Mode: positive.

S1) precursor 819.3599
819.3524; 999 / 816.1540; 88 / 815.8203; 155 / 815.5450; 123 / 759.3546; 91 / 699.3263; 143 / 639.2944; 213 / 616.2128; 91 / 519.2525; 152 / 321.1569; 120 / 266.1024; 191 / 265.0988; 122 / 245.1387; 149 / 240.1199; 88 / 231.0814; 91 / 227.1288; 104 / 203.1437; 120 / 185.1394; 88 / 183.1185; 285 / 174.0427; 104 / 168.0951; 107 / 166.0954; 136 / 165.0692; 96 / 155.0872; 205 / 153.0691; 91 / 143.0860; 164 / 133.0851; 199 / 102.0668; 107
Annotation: Losses from the precursor: C6H12O6 to 639.2944. Low-mass fragments fit 143.0860 C11H11+. No formula scored well. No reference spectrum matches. Observed at 5.1 min.

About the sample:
Source: Homo sapiens
Instrument: maXis
Extract: 90% EtOH
Clinical group: born by C-section
Material: stool
Treatment: antibiotic use within <6 months
Data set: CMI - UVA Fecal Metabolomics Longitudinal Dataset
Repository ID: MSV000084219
